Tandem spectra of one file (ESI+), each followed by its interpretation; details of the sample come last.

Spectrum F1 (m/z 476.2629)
107.0878 209
111.0462 83
114.0381 62
119.0868 999 C9H11+
120.0885 199
127.1088 58
130.0512 79 C5H8NO3+
135.0804 326 C9H11O+
143.0821 86
146.0937 106
147.0673 62
147.1199 58
155.0810 74
166.0517 92
184.0802 100
195.0852 79
199.0826 100 C6H15O7+
205.1765 58
213.1072 76
215.1310 57
219.0623 74
227.0983 97
229.1012 81 C18H13+
229.1524 78
235.1753 74
245.1112 62
256.1163 70
257.0768 61
257.1190 63 C16H17O3+
294.1682 125
307.1116 70
363.1689 88
374.1244 58
432.2060 128
434.1926 132
439.2499 64
Tentative composition C26H38NO7+. A better scan would help confirm this. (p = 0.84). Eluted at 7.6 min.

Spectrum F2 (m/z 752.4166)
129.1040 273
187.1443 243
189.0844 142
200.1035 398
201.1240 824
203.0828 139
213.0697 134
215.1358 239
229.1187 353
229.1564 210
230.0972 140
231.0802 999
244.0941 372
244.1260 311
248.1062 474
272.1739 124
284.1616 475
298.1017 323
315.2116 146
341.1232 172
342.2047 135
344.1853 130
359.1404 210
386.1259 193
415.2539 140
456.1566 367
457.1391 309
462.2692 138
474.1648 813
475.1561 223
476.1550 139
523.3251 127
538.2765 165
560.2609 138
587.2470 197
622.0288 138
Unknown. Eluted at 7.4 min.

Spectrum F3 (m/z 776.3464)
136.0777 175
159.0759 90
160.0869 36
171.0894 25
187.0709 56
188.0694 27
197.1279 79
203.1030 999 C8H15N2O4+
204.1053 82
205.1093 31
208.0673 41
225.1246 60 C11H17N2O3+
229.1555 90 C11H21N2O3+
244.1270 61 C5H18N5O6+
245.1082 60 C17H13N2+
262.1266 25
284.1266 24
294.1479 27
315.1711 43 C18H23N2O3+
322.1380 60
337.2545 59 C24H33O+
338.2563 31
340.1495 102
345.1275 26
365.1824 63
366.1657 92
383.1934 176
384.1901 42 C16H26N5O6+
411.1854 583
412.1887 100
437.1995 24
462.2660 192
463.2749 70
546.2581 54
560.2604 30
574.2469 69
Likely formula C35H49N7O13 ([M+H]+, ion C35H50N7O13+). Class: Polypeptides. (p = 0.86). Eluted at 7.7 min.

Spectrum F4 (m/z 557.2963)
120.0813 118 C8H10N+
130.0648 71 C9H8N+
136.0784 203
148.0050 279
167.1219 175
169.0648 104 C12H9O+
183.1473 148
203.1057 117 C11H13N3O+•
215.1273 73
217.1322 75
221.0852 94
227.1065 147
229.1037 84 C6H17N2O7+
229.1577 155 C14H19N3+•
231.1060 86
245.1149 373 C10H17N2O5+
246.1110 135
253.1921 103 C14H25N2O2+
263.1392 999 C14H19N2O3+
264.1393 99 C18H18NO+
295.1656 294 C15H23N2O4+
342.1818 277 C19H24N3O3+
343.1847 73
360.1933 568 C19H26N3O4+
361.1967 208
362.1728 71 C18H24N3O5+
395.2627 94
407.2417 76
413.2646 145 C21H37N2O6+
455.2706 83
484.2473 117
485.2468 83
489.2526 87 C28H33N4O4+ loss of CH8O3
502.2491 149
554.2492 145
555.2459 238
Tentative composition C29H41N4O7+. (p = 0.55). Eluted at 7.4 min.

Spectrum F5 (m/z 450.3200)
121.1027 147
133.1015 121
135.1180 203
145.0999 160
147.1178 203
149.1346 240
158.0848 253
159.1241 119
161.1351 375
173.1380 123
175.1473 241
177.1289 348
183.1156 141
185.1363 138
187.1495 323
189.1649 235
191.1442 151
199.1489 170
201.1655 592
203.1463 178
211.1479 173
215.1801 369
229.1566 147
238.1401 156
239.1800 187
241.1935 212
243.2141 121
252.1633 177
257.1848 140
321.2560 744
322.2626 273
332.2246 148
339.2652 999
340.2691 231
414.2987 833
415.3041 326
The ion is C26H44NO5+. A better scan would help confirm this. Eluted at 7.4 min.

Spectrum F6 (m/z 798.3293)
148.0066 22
203.1004 26 C6H16N2NaO4+
211.1435 26
229.1580 52
230.1141 30
244.1220 26
337.2574 28
350.2077 27
362.1367 27
370.1299 25
372.1070 24
388.1534 56
401.1830 23
413.1832 22
441.1701 34
459.1860 264
460.1832 72
462.2632 75
483.1875 29
521.2731 25
528.2099 68
529.2034 38
538.2791 43
539.1630 23
556.1843 25 C28H30NO11+
556.2119 32
557.1747 32
557.2103 25
560.2664 69
561.2777 24
574.2108 180
575.2092 40
711.2960 94 C32H44N6NaO11+ loss of C3H5NO2
780.3298 33
781.3141 24
798.3307 999 precursor
Tentative composition C35H49N7NaO13+. This ion alone may not settle the call. (p = 0.67). Eluted at 7.8 min.

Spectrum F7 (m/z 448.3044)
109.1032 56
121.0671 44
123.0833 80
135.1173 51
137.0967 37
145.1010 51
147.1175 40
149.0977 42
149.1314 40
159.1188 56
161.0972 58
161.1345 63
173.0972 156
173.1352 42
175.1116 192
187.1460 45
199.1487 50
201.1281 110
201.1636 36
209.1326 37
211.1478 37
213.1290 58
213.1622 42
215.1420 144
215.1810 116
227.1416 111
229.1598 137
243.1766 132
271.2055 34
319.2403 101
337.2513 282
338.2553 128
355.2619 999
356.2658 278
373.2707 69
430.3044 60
Tentative composition C26H42NO5+. This ion alone may not settle the call. Eluted at 7.7 min.

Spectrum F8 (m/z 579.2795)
110.0726 40 C5H8N3+
126.0242 62
133.0880 48
143.1174 53
159.1161 53
165.1038 44 C9H13N2O+
170.1415 37
174.0585 53
178.1374 36
181.0391 43
208.0642 63
211.1441 53 C11H19N2O2+
223.1546 69
227.1068 43 C15H15O2+
229.1573 78 C14H22NaO+
230.1118 41 C7H17N3NaO4+
235.1050 84
251.1480 40 C10H20N4NaO2+
268.9767 37
285.1190 45
286.1259 40
286.1801 38
319.2477 47
327.2080 39
335.1601 157
337.2507 104
338.2533 53
382.1751 170 C19H25N3NaO4+
383.1740 84
397.2104 48
432.2126 676
433.2124 210
462.2612 137
463.2651 69
464.2799 39 C27H39NNaO4+
579.2784 999 precursor
Tentative composition C29H40N4NaO7+. This ion alone may not settle the call. (p = 0.63). Eluted at 7.5 min.

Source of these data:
Sample origin: Cutibacterium acnes
Instrument: maXis
Setting: anaerobic culture
Material: culture supernatant XAD16 extract
Method: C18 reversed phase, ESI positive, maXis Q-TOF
Treatment: monoculture
Strain: KPA171202
Medium: BHI liquid medium
Data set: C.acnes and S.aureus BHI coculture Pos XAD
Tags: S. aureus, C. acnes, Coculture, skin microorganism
